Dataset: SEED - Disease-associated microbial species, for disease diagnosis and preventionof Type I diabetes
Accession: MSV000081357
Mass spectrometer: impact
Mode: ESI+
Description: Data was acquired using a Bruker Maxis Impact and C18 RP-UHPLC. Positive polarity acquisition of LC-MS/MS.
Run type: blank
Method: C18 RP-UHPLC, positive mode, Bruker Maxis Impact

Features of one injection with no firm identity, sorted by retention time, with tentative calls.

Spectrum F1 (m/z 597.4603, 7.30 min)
strong (>30%): 133.086 [C6H13O3+] 89.060 [C4H9O2+] 177.113 [C8H17O4+]
medium (5-30%): 318.207 340.221 362.235 384.249 85.102 [C6H13+] 548.357 531.387 [C29H55O8+ (loss of C2H10O2)] 415.258 [C18H39O10+] 318.711 134.089 183.210 [C13H27+]
What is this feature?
Tentative composition C31H65O10+. This spectrum alone may not be enough to confirm it. (p = 0.59).
Possible structures for C31H64O10 [M+H]+ (probability): CCCCOC(C)COC(C)COC(C)COC(C)COC(C)COC(C)COC(C)COC(C)COC(C)CO (9%) | CCCCOCC(C)OCC(C)OCC(C)OCC(C)OCC(C)OCC(C)OCC(C)OCC(C)OCC(C)O (8%) | other (83%)

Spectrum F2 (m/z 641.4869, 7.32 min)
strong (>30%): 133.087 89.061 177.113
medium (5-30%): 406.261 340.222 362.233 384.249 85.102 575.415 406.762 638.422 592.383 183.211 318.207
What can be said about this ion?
Low-mass fragments fit 89.061 C4H9O2+, 85.102 C6H13+.

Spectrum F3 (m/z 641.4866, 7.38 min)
strong (>30%): 133.086 [C6H13O3+] 89.061 [C4H9O2+] 177.113 [C8H17O4+]
medium (5-30%): 340.220 362.233 384.246 85.103 [C6H13+] 183.211 [C13H27+] 406.263 575.416 [C31H59O9+ (loss of C2H10O2)] 638.423 318.205 592.382 221.139 [C10H21O5+]
Identity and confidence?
Tentative composition C33H69O11+. Another ion of the same compound would help confirm this. (p = 0.77)

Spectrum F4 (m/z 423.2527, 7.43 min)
strong (>30%): 180.990 [C4H6O6P+] 152.995 [C3H6O5P+] 162.980 [C4H4O5P+]
medium (5-30%): 199.001 134.985 [C3H4O4P+] 181.994
weak (<5%): 237.053 [C8H14O6P+]
Which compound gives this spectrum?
[M+H]+ of C20H39O7P; best candidate, uncertain: dibutyl 2-dibutoxyphosphorylbutanedioate, CCCCOC(=O)CC(C(=O)OCCCC)P(=O)(OCCCC)OCCCC. This scan alone may not settle the call. (p = 0.54).
Possible structures for C20H39O7P [M+H]+ (probability): dibutyl 2-dibutoxyphosphorylbutanedioate, CCCCOC(=O)CC(C(=O)OCCCC)P(=O)(OCCCC)OCCCC (54%) | other (46%)

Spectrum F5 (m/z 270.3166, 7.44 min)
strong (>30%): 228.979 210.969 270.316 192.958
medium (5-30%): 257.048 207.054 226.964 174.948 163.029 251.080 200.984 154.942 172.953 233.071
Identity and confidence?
Tentative composition C18H40N+. This scan alone may not settle the call. Some main peaks are unassigned, so the spectrum may be mixed.

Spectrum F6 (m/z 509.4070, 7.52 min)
strong (>30%): 89.060 133.086 177.113
medium (5-30%): 296.194 274.180 85.102 [C6H13+] 507.307 318.206 71.087 [C5H11+] 327.204 [C14H31O8+] 283.177 [C12H27O7+] 134.089 460.306 90.063
Identity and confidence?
Likely formula C27H56O8 ([M+H]+, ion C27H57O8+). This scan alone may not settle the call. (p = 0.90).
Possible structures for C27H56O8 [M+H]+ (probability): CCCCCCCCCCCCCOCCOCCOCCOCCOCCOCCOCCO (12%) | CC(C)CCCCCCCCCCOCCOCCOCCOCCOCCOCCOCCO (8%) | other (80%)

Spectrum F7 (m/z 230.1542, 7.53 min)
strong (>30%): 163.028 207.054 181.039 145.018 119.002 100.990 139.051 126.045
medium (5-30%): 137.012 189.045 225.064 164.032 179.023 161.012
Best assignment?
Likely calcium adduct ion: CaC11H26O2+. (p = 0.63)

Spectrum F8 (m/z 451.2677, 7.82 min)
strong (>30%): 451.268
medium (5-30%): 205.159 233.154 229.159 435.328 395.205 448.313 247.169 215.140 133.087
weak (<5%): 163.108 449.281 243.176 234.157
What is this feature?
Losses from the precursor: C4H8 to 395.205.

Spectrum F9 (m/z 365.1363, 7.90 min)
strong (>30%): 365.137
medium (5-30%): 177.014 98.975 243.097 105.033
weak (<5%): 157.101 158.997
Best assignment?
Tentative composition C20H22NaO5+.

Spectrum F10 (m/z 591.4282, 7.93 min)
strong (>30%): 589.430 411.363 [C29H47O+]
medium (5-30%): 412.366 591.436
What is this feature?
Tentative composition C35H59O7+. Class: Steroids and steroid derivatives. (p = 0.72).
Possible structures for C35H58O7 [M+H]+ (probability): CCC(CCC(C)C1CCC2C3C(=O)C=C4CC(OC5OC(CO)C(O)C(O)C5O)CCC4(C)C3CCC12C)C(C)C (29%) | other (71%)

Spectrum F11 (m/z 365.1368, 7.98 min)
strong (>30%): 365.136 [C20H22NaO5+ (precursor)]
medium (5-30%): 98.976 177.018
weak (<5%): 159.005 [C7H4NaO3+] 243.098 [C13H16NaO3+] 157.100 175.109 [C10H16NaO+] 159.117 [C12H15+] 105.029
What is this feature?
Tentative composition C20H22NaO5+. (p = 0.58)

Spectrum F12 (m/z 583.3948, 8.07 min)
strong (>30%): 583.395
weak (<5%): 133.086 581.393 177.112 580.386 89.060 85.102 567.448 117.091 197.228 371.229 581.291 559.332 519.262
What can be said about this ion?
Low-mass fragments fit 89.060 C4H9O2+, 85.102 C6H13+.

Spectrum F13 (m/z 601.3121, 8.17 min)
strong (>30%): 601.312 [C28H51NaO10P+ (precursor)] 315.097
medium (5-30%): 179.068 [C8H12NaO3+] 259.034 545.249 [C24H43NaO10P+ (loss of C4H8)] 527.239 [C24H41NaO9P+ (loss of C4H10O)] 499.245 471.175 [C20H33NaO9P+] 316.101 501.258
weak (<5%): 546.253 443.180 [C19H33NaO8P+] 528.243 599.413
Best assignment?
Likely formula C28H51O10P ([M+Na]+, ion C28H51NaO10P+). This scan alone may not settle the call. (p = 0.79)

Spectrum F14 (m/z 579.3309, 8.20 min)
strong (>30%): 262.995 180.990 [C4H6O6P+] 235.000
medium (5-30%): 244.985 [C8H6O7P+] 319.058 152.994 [C3H6O5P+] 263.998 162.979 [C4H4O5P+] 237.051 [C8H14O6P+] 199.000 [C4H8O7P+] 219.006 216.989 [C7H6O6P+] 449.194 [C20H34O9P+] 393.131 [C16H26O9P+]
Identity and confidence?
Likely formula C28H51O10P ([M+H]+, ion C28H52O10P+). Another ion of the same compound would help confirm this. (p = 0.79)

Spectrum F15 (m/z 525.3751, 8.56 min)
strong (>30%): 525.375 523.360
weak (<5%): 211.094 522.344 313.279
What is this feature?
Likely formula C28H54O7 ([M+Na]+, ion C28H54NaO7+).

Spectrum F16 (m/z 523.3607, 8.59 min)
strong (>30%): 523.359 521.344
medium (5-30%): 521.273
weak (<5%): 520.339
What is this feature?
Tentative composition C28H52NaO7+. This scan alone may not settle the call.

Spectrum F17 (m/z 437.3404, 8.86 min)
strong (>30%): 437.341 [C30H45O2+ (precursor)]
medium (5-30%): 287.237 [C20H31O+] 149.095 [C10H13O+] 177.161 233.191 [C16H25O+]
weak (<5%): 423.366 133.100 [C10H13+] 435.267 435.377 189.168 235.169 [C15H23O2+] 261.225 [C18H29O+] 135.115 123.117 [C9H15+]
What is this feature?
Tentative composition C30H45O2+. (p = 0.61)

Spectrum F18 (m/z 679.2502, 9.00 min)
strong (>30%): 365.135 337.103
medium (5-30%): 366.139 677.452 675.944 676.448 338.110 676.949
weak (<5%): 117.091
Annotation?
Candidate ion formulas, none certain: C40H39O10+ (score 0.08, explains 66%).

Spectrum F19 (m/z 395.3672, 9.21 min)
strong (>30%): 145.101 [C11H13+] 159.116 [C12H15+] 395.368 [C29H47+ (precursor)] 147.116 [C11H15+] 133.101 [C10H13+]
medium (5-30%): 95.086 [C7H11+] 105.070 [C8H9+] 173.131 [C13H17+] 157.101 [C12H13+] 199.145 135.116 [C10H15+] 131.087 [C10H11+] 121.100 [C9H13+] 146.104
Identity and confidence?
Tentative composition C29H47+. Class: Steroids and steroid derivatives. (p = 0.88).
Possible structures (probability): Ikshusterol, CCC(CCC(C)C1CCC2C3C(O)C=C4CC(O)CCC4(C)C3CCC12C)C(C)C as [M+H-2H2O]+ (19%) | Stigmast-4-ene-3,6-diol, CCC(CCC(C)C1CCC2C3CC(O)C4=CC(O)CCC4(C)C3CCC12C)C(C)C as [M+H-2H2O]+ (4%) | CCC(CCC(C)C1CCC2C3C=CC4=CC=CCC4(C)C3CCC12C)C(C)C as [M+H]+ (4%) | other (73%)

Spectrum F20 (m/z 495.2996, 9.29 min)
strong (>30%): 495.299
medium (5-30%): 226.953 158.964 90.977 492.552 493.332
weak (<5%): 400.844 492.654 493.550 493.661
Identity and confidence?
Composition C29H45NaO3P+; not identified further. Another ion of the same compound would help confirm this.

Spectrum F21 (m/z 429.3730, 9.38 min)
strong (>30%): 429.373 [C29H49O2+ (precursor)]
medium (5-30%): 411.360 [C29H47O+ (loss of H2O)] 175.111 [C12H15O+] 158.964 157.102 [C12H13+] 393.352 [C29H45+ (loss of 2 H2O)] 95.086 [C7H11+] 412.363 147.119 [C11H15+]
weak (<5%): 163.111 [C11H15O+] 226.952 159.117 [C12H15+] 133.101 [C10H13+] 90.976
Which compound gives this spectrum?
[M+H]+ of C29H48O2; a weak lead is CCC(CCC(C)C1CCC2C3C(=O)C=C4CC(O)CCC4(C)C3CCC12C)C(C)C or something close to it. Class: Steroids and steroid derivatives. (p = 0.50).
Possible structures for C29H48O2 [M+H]+ (probability): CCC(CCC(C)C1CCC2C3C(=O)C=C4CC(O)CCC4(C)C3CCC12C)C(C)C (38%) | 6alpha-hydroxystigmast-4-en-3-one, CCC(CCC(C)C1CCC2C3CC(O)C4=CC(=O)CCC4(C)C3CCC12C)C(C)C (9%) | CCC(CCC(C)C1CCC2C3C(C=O)=C4CC(O)CCC4(C)C3CCC12C)C(C)C (8%) | CC(=O)C1C=C2CC(O)CCC2(C)C2CCC3(C)C(C(C)CCCC(C)C)CCC3C12 (4%) | other (41%)

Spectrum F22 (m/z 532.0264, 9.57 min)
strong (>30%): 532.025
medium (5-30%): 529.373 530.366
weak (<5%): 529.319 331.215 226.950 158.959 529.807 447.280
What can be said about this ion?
Reads as inorganic or metal-containing ion. This scan alone may not settle the call. (p = 0.71)

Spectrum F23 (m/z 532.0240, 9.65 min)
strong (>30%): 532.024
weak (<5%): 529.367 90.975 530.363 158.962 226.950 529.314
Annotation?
Reads as inorganic or metal-containing ion. This scan alone may not settle the call. (p = 0.72)

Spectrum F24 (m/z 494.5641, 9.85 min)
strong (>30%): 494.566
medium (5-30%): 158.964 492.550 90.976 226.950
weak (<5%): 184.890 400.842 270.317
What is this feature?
Reads as inorganic or metal-containing ion. (p = 0.80)

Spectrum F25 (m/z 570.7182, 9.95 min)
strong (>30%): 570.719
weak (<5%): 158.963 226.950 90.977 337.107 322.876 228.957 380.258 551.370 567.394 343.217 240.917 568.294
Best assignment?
Reads as inorganic or metal-containing ion. This scan alone may not settle the call. (p = 0.76)

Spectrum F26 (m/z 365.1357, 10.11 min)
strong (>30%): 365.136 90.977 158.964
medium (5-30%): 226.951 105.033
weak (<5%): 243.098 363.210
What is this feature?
Tentative composition C20H22NaO5+. This scan alone may not settle the call. Some main peaks are unassigned, so the spectrum may be mixed.

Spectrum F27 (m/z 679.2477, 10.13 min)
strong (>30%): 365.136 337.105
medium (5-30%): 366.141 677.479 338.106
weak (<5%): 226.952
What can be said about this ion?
Candidate ion formulas, none certain: C33H40N2NaO12+ (score 0.14, explains 64%).

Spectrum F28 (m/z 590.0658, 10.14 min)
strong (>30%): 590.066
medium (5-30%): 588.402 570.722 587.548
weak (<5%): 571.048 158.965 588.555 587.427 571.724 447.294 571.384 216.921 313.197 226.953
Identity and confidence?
Reads as inorganic or metal-containing ion. This scan alone may not settle the call. (p = 0.70)

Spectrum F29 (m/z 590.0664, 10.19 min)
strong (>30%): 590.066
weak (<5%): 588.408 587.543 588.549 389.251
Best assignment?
Reads as inorganic or metal-containing ion. This scan alone may not settle the call. (p = 0.72)
